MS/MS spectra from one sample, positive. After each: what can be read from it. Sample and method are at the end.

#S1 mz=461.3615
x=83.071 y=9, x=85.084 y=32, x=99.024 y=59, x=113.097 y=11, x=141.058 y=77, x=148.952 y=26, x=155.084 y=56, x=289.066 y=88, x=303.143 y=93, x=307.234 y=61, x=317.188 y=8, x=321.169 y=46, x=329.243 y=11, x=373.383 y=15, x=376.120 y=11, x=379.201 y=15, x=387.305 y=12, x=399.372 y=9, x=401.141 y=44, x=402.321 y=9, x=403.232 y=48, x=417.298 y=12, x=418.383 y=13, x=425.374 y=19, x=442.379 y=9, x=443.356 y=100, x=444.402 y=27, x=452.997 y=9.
Ion formula probably C29H49O4+. This scan alone may not settle the call. Much of the strong signal is not assigned to this ion. Elutes at 5351 s.

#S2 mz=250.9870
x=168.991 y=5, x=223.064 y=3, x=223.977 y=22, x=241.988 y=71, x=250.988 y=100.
Likely inorganic or metal-containing ion. Elutes at 5353 s.

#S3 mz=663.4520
x=439.203 y=14 "C26H32O4P+", x=495.266 y=100 "C30H40O4P+", x=551.328 y=72 "C34H48O4P+", x=607.391 y=20 "C38H56O4P+ loss of C4H8".
[M+H]+ of C42H63O4P; best candidate, uncertain: Tris(2,4-di-tert-butylphenyl)phosphate, CC(C)(C)c1ccc(OP(=O)(Oc2ccc(C(C)(C)C)cc2C(C)(C)C)Oc2ccc(C(C)(C)C)cc2C(C)(C)C)c(C(C)(C)C)c1. Elutes at 5366 s.
Structure candidates for C42H63O4P [M+H]+, most likely first: Tris(2,4-di-tert-butylphenyl)phosphate, CC(C)(C)c1ccc(OP(=O)(Oc2ccc(C(C)(C)C)cc2C(C)(C)C)Oc2ccc(C(C)(C)C)cc2C(C)(C)C)c(C(C)(C)C)c1 (54%) | tris(3,5-ditert-butylphenyl) phosphate, CC(C)(C)c1cc(OP(=O)(Oc2cc(C(C)(C)C)cc(C(C)(C)C)c2)Oc2cc(C(C)(C)C)cc(C(C)(C)C)c2)cc(C(C)(C)C)c1 (4%) | something else (42%)

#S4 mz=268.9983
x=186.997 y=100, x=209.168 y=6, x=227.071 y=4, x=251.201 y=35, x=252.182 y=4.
Likely salt cluster ion: C6H9O6Na4+. This scan alone may not settle the call. Elutes at 5373 s.

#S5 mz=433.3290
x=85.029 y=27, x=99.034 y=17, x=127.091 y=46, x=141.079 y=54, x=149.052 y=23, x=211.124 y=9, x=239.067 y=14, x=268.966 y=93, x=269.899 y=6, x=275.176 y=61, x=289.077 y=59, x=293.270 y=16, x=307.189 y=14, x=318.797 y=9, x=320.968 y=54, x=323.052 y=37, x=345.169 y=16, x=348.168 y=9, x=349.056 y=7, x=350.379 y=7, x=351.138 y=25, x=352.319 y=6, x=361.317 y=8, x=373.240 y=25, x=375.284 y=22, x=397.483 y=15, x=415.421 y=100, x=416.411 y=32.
Ion formula probably C27H45O4+. This scan alone may not settle the call. Much of the strong signal is not assigned to this ion. Elutes at 5379 s.

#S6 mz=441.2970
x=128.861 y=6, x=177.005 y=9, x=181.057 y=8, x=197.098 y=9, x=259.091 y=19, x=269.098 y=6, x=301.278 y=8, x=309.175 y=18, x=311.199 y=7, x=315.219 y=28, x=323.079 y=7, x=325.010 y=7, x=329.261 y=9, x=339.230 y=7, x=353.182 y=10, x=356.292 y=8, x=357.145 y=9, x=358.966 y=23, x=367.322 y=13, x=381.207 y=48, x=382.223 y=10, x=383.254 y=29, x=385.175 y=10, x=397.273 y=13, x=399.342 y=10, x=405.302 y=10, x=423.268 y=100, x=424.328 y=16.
Ion formula probably C26H42NaO4+. Another ion of the same compound would help confirm this. Much of the strong signal is not assigned to this ion. Elutes at 5381 s.

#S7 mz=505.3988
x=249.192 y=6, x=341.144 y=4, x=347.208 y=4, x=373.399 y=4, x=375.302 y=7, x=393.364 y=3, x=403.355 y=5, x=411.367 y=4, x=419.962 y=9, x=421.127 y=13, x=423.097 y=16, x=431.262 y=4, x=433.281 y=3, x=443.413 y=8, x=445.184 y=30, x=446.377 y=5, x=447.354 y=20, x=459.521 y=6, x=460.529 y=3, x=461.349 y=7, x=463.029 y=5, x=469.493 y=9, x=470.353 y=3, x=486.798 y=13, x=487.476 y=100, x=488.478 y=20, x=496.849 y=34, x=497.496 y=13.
Ion formula probably C30H53N2O4+. This scan alone may not settle the call. Much of the strong signal is not assigned to this ion. Elutes at 5389 s.

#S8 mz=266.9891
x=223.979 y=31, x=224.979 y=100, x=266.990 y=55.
Likely inorganic or metal-containing ion. Elutes at 5391 s.

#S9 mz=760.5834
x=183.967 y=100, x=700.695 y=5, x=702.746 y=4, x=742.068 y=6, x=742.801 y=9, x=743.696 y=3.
Ion formula probably C42H83NO8P+. This scan alone may not settle the call. Much of the strong signal is not assigned to this ion. Elutes at 5395 s.

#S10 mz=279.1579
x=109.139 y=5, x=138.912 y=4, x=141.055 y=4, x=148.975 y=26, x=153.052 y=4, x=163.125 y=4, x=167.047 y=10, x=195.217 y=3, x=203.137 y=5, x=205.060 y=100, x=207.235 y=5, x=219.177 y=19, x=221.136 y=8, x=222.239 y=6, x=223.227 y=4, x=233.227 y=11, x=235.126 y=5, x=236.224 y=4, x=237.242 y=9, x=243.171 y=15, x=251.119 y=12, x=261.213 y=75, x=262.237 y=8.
The ion is C16H23O4+. This scan alone may not settle the call. Much of the strong signal is not assigned to this ion. Elutes at 5396 s.

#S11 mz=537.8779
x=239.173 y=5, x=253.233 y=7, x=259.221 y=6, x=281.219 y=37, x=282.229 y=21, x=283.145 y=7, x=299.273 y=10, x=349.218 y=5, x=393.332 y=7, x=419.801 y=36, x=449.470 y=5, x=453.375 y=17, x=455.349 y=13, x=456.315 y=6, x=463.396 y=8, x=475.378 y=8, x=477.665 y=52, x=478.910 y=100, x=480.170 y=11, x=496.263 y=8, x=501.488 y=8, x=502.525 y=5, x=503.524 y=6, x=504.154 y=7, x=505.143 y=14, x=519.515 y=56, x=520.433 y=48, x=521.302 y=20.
Likely inorganic or metal-containing ion. This scan alone may not settle the call. Elutes at 5401 s.

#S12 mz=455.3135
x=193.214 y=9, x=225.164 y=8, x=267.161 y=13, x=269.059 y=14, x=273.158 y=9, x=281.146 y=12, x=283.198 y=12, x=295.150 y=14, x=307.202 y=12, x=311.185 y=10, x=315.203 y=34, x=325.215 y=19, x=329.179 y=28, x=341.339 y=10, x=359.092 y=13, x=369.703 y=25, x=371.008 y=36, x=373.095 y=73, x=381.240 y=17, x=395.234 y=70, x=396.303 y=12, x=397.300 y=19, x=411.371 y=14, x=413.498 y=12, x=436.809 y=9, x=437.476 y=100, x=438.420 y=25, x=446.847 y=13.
Ion formula probably C27H44NaO4+. This scan alone may not settle the call. Elutes at 5402 s.

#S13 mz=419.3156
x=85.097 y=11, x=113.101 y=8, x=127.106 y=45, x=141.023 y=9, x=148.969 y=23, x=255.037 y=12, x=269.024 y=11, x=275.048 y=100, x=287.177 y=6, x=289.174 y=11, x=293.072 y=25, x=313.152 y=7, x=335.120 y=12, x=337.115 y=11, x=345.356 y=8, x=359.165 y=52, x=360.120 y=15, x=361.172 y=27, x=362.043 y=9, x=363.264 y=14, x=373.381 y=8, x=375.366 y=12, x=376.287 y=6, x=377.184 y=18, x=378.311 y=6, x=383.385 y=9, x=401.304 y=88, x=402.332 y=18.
The ion is C26H43O4+. This scan alone may not settle the call. Much of the strong signal is not assigned to this ion. Elutes at 5408 s.

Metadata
Organism: Homo sapiens
Acquired on: LTQ Orbitrap Velos
Study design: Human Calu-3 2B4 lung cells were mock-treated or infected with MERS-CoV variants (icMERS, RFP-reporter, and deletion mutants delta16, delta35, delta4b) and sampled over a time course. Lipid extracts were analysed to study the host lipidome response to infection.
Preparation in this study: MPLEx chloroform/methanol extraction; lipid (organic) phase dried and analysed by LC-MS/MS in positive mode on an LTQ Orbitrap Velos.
Treatment: MERS-CoV expressing RFP infection
Method: lipidomics, positive mode
Time: 12 hours
Material: Calu-3 2B4 cells
Data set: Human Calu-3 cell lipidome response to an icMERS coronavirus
